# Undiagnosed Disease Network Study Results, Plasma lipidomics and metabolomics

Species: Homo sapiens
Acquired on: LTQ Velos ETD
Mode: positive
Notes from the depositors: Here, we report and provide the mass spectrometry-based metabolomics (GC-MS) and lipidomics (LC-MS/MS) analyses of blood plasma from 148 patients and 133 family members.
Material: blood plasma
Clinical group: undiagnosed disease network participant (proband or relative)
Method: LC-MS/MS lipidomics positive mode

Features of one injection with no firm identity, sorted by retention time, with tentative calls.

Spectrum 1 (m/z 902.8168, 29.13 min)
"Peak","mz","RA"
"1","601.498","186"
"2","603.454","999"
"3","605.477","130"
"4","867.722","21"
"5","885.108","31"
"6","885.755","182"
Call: Best ion formula, uncertain: C57H108NO6+. Some main peaks are unassigned, so the spectrum may be mixed.

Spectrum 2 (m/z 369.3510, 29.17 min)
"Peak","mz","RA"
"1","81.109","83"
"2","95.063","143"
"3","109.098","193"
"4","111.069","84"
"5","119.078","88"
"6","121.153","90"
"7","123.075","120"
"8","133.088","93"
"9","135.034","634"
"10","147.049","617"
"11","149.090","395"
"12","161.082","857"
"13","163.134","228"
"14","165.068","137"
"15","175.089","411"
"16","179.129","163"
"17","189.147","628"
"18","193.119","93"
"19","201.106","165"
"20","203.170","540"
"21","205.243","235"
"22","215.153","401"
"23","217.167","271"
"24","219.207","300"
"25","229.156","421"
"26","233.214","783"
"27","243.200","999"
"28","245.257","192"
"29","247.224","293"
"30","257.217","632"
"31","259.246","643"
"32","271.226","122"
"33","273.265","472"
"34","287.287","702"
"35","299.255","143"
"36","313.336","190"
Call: Ion formula C27H45+; adduct and structure open. A better scan would help confirm this. Some main peaks are unassigned, so the spectrum may be mixed.

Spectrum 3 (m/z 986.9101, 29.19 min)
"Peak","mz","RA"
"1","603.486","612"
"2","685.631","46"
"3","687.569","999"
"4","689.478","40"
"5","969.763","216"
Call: Best ion formula, uncertain: C63H120NO6+. Some main peaks are unassigned, so the spectrum may be mixed.

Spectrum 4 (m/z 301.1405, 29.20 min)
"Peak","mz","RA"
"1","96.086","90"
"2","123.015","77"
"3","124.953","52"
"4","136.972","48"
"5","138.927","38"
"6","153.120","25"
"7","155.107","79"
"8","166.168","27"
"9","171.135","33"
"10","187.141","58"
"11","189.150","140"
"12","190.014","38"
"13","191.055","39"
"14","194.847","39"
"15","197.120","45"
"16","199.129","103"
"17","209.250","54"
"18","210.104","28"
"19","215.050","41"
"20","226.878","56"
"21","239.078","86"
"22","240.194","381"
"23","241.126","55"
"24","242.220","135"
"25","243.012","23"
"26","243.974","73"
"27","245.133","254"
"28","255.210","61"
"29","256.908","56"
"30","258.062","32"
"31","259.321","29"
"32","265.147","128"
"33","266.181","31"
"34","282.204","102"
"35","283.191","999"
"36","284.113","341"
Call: Best ion formula, uncertain: C16H22NaO4+. A better scan would help confirm this. Some main peaks are unassigned, so the spectrum may be mixed.

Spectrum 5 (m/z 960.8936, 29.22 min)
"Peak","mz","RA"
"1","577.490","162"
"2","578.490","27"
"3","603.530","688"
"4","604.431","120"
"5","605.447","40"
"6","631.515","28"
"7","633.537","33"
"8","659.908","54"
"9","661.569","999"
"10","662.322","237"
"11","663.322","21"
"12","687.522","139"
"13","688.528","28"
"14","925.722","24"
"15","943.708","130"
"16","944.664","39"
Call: Best ion formula, uncertain: C61H118NO6+.

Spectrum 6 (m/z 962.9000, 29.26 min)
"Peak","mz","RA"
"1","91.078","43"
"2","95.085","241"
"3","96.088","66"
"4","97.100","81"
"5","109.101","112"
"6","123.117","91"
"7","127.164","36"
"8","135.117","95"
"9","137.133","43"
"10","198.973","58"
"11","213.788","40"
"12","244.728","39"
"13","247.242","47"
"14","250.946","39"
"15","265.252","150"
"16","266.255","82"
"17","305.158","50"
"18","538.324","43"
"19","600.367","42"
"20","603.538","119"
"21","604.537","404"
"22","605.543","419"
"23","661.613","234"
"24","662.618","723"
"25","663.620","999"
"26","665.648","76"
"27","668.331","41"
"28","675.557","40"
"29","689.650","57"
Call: Best ion formula, uncertain: C61H118NO6+. The selected precursor is its M+2 isotope peak.

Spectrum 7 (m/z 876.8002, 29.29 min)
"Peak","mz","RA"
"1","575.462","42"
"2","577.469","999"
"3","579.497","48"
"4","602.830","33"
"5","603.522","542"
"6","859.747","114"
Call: Best ion formula, uncertain: C55H106NO6+. A better scan would help confirm this. Confidence 0.74.
Peak assignments: 603.522 = C38H69NO4+•; 579.497 = C36H67O5+; 577.469 = C35H63NO5+•

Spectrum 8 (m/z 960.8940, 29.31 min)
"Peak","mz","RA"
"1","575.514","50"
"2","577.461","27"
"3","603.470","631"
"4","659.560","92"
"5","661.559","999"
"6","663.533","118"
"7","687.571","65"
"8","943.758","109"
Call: Best ion formula, uncertain: C61H118NO6+.

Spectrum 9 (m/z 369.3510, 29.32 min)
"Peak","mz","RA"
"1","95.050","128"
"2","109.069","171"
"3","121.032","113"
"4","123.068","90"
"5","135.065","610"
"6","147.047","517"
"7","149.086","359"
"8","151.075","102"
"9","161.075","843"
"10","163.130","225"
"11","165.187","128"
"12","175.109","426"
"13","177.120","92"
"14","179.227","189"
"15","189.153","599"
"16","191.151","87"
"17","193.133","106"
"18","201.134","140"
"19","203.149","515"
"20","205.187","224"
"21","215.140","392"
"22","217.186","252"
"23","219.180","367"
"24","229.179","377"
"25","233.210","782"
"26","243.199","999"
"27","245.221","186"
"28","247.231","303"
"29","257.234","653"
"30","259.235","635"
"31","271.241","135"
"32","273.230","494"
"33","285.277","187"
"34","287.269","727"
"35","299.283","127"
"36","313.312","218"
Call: Ion formula C27H45+; adduct and structure open. A better scan would help confirm this. Some main peaks are unassigned, so the spectrum may be mixed.

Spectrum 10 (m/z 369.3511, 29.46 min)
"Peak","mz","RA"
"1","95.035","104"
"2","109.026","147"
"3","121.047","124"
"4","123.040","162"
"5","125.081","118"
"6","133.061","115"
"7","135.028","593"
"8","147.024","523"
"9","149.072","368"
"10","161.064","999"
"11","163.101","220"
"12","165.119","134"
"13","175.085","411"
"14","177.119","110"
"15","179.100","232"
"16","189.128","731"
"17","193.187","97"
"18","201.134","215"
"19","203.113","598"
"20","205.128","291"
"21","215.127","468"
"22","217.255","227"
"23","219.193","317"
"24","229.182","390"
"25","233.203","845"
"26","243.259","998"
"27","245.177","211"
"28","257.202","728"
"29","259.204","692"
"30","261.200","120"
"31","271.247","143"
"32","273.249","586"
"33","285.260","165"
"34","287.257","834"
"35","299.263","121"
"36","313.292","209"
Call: Ion formula C27H45+; adduct and structure open. A better scan would help confirm this. Some main peaks are unassigned, so the spectrum may be mixed.

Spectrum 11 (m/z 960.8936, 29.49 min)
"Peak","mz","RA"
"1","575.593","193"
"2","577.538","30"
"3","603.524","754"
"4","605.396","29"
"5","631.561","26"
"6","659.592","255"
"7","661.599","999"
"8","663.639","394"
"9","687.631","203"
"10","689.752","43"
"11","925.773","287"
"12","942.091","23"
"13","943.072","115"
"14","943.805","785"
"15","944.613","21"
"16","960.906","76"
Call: Ion formula C61H118NO6+; adduct and structure open.

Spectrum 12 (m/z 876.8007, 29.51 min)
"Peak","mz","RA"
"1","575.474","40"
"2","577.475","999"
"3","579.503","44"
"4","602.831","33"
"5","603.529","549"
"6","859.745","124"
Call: Ion formula C55H106NO6+; adduct and structure open. A better scan would help confirm this.

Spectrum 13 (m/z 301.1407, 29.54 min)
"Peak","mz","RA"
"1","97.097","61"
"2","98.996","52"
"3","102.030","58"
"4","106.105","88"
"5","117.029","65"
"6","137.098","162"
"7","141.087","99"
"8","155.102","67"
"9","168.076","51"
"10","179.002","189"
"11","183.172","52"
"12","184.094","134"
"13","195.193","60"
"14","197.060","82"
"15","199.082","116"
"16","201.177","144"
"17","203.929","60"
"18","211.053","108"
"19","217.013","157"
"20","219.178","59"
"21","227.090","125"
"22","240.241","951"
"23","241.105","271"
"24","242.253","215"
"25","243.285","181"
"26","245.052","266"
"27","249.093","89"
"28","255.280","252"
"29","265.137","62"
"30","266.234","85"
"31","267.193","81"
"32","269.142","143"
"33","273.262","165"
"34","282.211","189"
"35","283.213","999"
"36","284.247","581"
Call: Best ion formula, uncertain: C16H22NaO4+. A better scan would help confirm this. Some main peaks are unassigned, so the spectrum may be mixed.

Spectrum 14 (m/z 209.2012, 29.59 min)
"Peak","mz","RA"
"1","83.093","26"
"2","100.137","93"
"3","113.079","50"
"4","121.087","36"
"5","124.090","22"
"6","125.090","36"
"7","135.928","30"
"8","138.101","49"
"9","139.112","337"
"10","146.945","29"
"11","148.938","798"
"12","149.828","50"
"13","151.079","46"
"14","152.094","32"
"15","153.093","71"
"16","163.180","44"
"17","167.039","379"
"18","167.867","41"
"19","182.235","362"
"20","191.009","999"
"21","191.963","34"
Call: Ion formula C13H25N2+; adduct and structure open. A better scan would help confirm this. Some main peaks are unassigned, so the spectrum may be mixed.

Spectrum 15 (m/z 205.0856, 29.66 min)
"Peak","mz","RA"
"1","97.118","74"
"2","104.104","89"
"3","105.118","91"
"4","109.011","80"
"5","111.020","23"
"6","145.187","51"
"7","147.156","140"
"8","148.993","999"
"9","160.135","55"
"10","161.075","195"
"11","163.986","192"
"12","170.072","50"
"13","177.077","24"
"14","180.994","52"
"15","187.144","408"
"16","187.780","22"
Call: Ion formula C12H13O3+; adduct and structure open. A better scan would help confirm this. Some main peaks are unassigned, so the spectrum may be mixed.

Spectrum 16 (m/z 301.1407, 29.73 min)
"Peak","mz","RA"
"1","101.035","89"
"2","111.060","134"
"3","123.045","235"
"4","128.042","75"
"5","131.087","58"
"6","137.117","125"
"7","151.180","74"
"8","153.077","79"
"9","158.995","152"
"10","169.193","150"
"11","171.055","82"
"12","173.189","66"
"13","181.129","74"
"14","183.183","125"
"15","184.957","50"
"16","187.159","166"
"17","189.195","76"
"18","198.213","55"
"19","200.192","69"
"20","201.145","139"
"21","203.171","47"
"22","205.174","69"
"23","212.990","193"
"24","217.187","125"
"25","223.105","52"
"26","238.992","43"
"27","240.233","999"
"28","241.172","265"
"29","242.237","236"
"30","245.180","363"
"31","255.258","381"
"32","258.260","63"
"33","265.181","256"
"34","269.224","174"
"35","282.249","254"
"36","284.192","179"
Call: Best ion formula, uncertain: C16H22NaO4+. A better scan would help confirm this. Some main peaks are unassigned, so the spectrum may be mixed.
